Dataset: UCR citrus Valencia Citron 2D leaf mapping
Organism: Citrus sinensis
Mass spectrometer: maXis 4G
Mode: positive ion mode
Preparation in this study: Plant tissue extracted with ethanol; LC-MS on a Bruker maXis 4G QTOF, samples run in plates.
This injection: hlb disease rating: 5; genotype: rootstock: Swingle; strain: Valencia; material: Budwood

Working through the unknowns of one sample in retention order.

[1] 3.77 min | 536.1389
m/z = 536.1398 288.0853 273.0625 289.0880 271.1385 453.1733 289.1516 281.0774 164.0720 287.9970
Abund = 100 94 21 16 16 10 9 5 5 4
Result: Likely formula C24H25NO13 ([M+H]+, ion C24H26NO13+). Estimated probability 0.77.
Peaks:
- m/z 281.0774 C17H13O4+
- m/z 287.9970 C9H6NO10+
- m/z 288.0853 C15H14NO5+
- m/z 536.1398 precursor

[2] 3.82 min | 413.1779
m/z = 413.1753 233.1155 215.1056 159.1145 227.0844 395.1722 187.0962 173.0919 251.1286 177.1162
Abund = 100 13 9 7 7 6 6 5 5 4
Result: Best ion formula, uncertain: C20H29O9+. This scan alone may not settle the call.

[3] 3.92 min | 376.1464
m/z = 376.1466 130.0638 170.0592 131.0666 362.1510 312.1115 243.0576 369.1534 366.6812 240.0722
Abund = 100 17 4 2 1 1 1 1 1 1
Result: Best ion formula, uncertain: C22H22N3OS+. This scan alone may not settle the call. Estimated probability 0.71.
Peaks:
- m/z 130.0638 C9H8N+
- m/z 170.0592 C11H8NO+
- m/z 243.0576 C13H11N2OS+ (loss of C9H11N)
- m/z 376.1466 precursor

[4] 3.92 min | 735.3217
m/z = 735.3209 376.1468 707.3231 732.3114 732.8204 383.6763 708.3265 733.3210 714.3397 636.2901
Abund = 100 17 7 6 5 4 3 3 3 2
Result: Tentatively Citrusin II, CC1NC(=O)C2CCCN2C(=O)CNC(=O)CNC(=O)C(Cc2c[nH]c3ccccc23)NC(=O)C(Cc2ccccc2)NC(=O)C2CCCN2C1=O or a related isomer (C37H44N8O7, [M+Na]+).

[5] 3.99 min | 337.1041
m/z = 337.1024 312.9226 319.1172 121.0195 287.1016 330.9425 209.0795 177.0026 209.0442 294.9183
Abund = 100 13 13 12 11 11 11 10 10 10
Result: Best ion formula, uncertain: C18H18NaO5+. This scan alone may not settle the call.

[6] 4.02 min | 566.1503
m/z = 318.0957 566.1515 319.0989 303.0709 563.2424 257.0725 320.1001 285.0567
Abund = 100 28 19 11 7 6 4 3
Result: Likely formula C25H27NO14 ([M+H]+, ion C25H28NO14+). Estimated probability 0.71.
Peaks:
- m/z 303.0709 C12H15O9+
- m/z 318.0957 C16H16NO6+
- m/z 566.1515 precursor

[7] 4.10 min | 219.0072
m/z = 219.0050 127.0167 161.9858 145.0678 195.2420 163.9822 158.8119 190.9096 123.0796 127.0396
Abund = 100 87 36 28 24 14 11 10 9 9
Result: Tentatively CNC(=O)Nc1ccc(Cl)c(Cl)c1 (C8H8Cl2N2O, [M+H]+). Estimated probability 0.60.
Peaks:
- m/z 161.9858 C6H6Cl2N+ (loss of C2H3NO)
- m/z 219.0050 precursor
Possible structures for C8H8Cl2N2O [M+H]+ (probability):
- CNC(=O)Nc1ccc(Cl)c(Cl)c1: 0.60
- 2-amino-N-(3,4-dichlorophenyl)acetamide, NCC(=O)Nc1ccc(Cl)c(Cl)c1: 0.11
- something else: 0.29

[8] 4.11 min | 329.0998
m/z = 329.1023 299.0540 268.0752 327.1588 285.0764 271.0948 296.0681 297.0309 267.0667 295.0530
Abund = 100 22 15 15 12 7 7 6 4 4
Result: Likely formula C18H16O6 ([M+H]+, ion C18H17O6+).

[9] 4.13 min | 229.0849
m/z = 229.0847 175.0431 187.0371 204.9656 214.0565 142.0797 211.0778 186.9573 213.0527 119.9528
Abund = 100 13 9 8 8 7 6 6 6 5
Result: Best ion formula, uncertain: C14H13O3+.

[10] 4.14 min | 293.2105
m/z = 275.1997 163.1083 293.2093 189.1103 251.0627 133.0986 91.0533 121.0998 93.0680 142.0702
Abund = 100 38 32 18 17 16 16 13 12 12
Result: Best ion formula, uncertain: C18H29O3+. Estimated probability 0.90.
Peaks:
- m/z 91.0533 C7H7+
- m/z 93.0680 C7H9+
- m/z 121.0998 C9H13+ (loss of C9H16O3)
- m/z 133.0986 C10H13+ (loss of C8H16O3)
- m/z 275.1997 C18H27O2+ (loss of H2O)
- m/z 293.2093 precursor

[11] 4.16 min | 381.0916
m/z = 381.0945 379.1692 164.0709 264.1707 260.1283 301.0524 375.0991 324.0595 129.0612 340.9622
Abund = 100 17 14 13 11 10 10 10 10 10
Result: Best ion formula, uncertain: C19H18NaO7+. This scan alone may not settle the call.

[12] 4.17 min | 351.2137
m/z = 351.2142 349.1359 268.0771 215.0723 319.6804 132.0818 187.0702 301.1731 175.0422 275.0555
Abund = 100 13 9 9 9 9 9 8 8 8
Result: The ion is C18H32NaO5+. Another ion of the same compound would help confirm this.

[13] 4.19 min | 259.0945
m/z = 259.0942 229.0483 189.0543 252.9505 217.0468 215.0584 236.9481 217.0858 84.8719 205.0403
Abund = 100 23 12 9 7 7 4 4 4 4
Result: Best ion formula, uncertain: C15H15O4+.

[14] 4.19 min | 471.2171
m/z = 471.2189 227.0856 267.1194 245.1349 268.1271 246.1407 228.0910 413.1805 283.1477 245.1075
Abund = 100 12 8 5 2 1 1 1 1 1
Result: Best ion formula, uncertain: C21H36NaO10+. Estimated probability 0.68.
Peaks:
- m/z 283.1477 C13H24NaO5+ (loss of C8H12O5)
- m/z 471.2189 precursor
Possible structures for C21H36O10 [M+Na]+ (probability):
- CC(O)COC(=O)CCCCC(=O)OCC(C)OC(=O)CCCCC(=O)OCC(C)O (in silico): 0.08
- CC(COC(=O)CCCCC(=O)OCCCO)OC(=O)CCCCC(=O)OCCCO (in silico): 0.04
- something else: 0.88

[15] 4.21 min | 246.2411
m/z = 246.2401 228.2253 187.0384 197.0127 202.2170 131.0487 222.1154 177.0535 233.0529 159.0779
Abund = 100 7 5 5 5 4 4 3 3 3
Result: Best ion formula, uncertain: C14H32NO2+. This scan alone may not settle the call.

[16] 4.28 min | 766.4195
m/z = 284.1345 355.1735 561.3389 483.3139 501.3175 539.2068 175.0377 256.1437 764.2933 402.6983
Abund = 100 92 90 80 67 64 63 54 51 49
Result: Likely formula C38H55N9O8 ([M+H]+, ion C38H56N9O8+). Likely class: Carboxylic acids and derivatives. This scan alone may not settle the call. Estimated probability 0.88.
Peaks:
- m/z 175.0377 C10H7O3+
- m/z 539.2068 C27H31N4O8+

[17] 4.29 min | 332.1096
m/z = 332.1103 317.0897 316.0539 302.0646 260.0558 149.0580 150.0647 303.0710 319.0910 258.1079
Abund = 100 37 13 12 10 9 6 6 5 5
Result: Likely formula C17H17NO6 ([M+H]+, ion C17H18NO6+). This scan alone may not settle the call. Estimated probability 0.78.
Peaks:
- m/z 149.0580 C9H9O2+ (loss of C8H9NO4)
- m/z 260.0558 C13H10NO5+ (loss of C4H8O)
- m/z 302.0646 C15H12NO6+ (loss of C2H6)
- m/z 332.1103 precursor

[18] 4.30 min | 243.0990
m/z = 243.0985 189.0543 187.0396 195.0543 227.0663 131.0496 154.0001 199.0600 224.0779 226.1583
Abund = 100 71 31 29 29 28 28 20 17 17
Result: The ion is C15H15O3+. This scan alone may not settle the call.

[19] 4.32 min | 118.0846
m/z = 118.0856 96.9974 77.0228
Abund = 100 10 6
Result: The ion is C5H12NO2+. This scan alone may not settle the call.

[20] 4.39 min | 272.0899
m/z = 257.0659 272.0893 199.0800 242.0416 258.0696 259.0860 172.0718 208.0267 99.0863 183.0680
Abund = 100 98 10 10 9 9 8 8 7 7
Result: Likely formula C15H13NO4 ([M+H]+, ion C15H14NO4+). Estimated probability 0.79.
Peaks:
- m/z 242.0416 C13H8NO4+ (loss of C2H6)
- m/z 272.0893 precursor

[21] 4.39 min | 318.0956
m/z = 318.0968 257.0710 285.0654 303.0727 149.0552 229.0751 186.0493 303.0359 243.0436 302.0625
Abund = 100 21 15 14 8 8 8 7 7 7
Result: Best ion formula, uncertain: C16H16NO6+.

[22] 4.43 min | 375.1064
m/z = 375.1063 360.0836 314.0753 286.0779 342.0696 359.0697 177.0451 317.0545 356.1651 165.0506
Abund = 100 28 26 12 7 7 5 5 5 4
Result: Best ion formula, uncertain: C19H19O8+.

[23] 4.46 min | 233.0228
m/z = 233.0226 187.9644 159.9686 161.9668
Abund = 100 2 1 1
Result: Likely Diuron, CN(C)C(=O)Nc1ccc(Cl)c(Cl)c1 or a close isomer (C9H10Cl2N2O, [M+H]+). Estimated probability 0.81.
Peaks:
- m/z 159.9686 C6H4Cl2N+ (loss of C3H7NO)
- m/z 187.9644 C7H4Cl2NO+ (loss of C2H7N)
- m/z 233.0226 precursor
Possible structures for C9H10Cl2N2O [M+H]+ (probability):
- Diuron, CN(C)C(=O)Nc1ccc(Cl)c(Cl)c1: 0.30
- something else: 0.70

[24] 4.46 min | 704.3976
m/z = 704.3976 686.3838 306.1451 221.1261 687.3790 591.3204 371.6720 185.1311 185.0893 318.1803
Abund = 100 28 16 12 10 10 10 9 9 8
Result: Likely formula C34H53N7O9 ([M+H]+, ion C34H54N7O9+). This scan alone may not settle the call. Estimated probability 0.82.
Peaks:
- m/z 185.1311 C14H17+
- m/z 221.1261 C12H17N2O2+
- m/z 686.3838 C34H52N7O8+ (loss of H2O)
- m/z 704.3976 precursor

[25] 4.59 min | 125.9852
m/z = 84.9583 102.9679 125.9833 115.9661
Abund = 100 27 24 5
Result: Reads as calcium adduct ion (CaC3H4NO2+). Estimated probability 0.74.

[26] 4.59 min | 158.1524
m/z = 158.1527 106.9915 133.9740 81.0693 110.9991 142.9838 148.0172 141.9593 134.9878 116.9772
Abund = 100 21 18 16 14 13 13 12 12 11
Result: Best ion formula, uncertain: C9H20NO+. This scan alone may not settle the call.

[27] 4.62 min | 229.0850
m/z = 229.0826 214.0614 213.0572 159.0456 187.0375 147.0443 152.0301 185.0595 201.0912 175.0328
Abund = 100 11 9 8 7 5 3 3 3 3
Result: Best ion formula, uncertain: C14H13O3+.

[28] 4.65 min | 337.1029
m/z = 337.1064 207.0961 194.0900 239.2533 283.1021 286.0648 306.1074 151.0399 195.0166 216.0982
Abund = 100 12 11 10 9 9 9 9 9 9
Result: The ion is C18H18NaO5+. Another ion of the same compound would help confirm this.

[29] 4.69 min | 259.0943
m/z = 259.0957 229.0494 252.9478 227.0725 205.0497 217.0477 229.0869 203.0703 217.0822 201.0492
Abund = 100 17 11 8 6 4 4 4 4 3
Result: Best ion formula, uncertain: C15H15O4+. Estimated probability 0.84.
Peaks:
- m/z 203.0703 C12H11O3+ (loss of C3H4O)
- m/z 205.0497 C11H9O4+ (loss of C4H6)
- m/z 217.0477 C12H9O4+ (loss of C3H6)
- m/z 217.0822 C13H13O3+ (loss of C2H2O)
- m/z 229.0494 C13H9O4+ (loss of C2H6)
- m/z 229.0869 C14H13O3+ (loss of CH2O)
- m/z 259.0957 precursor
Possible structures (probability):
- 5-Methoxyseselin, COc1cc2c(c3oc(=O)ccc13)C=CC(C)(C)O2 as [M+H]+: 0.10
- 4-methoxy-8,8-dimethylpyrano[2,3-f]chromen-2-one, COc1cc(=O)oc2c3c(ccc12)OC(C)(C)C=C3 as [M+H]+: 0.09
- COc1cc2ccc(=O)oc2c2c1OC(C)(C)C(O)C2 as [M+H-H2O]+: 0.04
- 6-methoxy-8,8-dimethyl-2H,8H-pyrano[3,2-g]chromen-2-one, COC1=CC(C)(C)Oc2cc3oc(=O)ccc3cc21 as [M+H]+: 0.04
- something else: 0.73

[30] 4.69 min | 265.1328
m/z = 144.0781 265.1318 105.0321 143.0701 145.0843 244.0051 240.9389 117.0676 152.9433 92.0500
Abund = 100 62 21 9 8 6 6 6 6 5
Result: Tentatively N-[2-(1H-indol-3-yl)ethyl]benzamide, O=C(NCCc1c[nH]c2ccccc12)c1ccccc1 (C17H16N2O, [M+H]+). Likely class: Indoles and derivatives. This scan alone may not settle the call. Estimated probability 0.62.
Peaks:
- m/z 92.0500 C6H6N+ (loss of C11H11NO)
- m/z 105.0321 C7H5O+ (loss of C10H12N2)
- m/z 117.0676 C9H9+ (loss of C8H8N2O)
- m/z 144.0781 C10H10N+ (loss of C7H7NO)
- m/z 265.1318 precursor
Possible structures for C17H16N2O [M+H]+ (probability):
- N-[2-(1H-indol-3-yl)ethyl]benzamide, O=C(NCCc1c[nH]c2ccccc12)c1ccccc1: 0.62
- 2-[2-(1H-indol-3-yl)ethyliminomethyl]phenol, Oc1ccccc1C=NCCc1c[nH]c2ccccc12: 0.04
- something else: 0.34
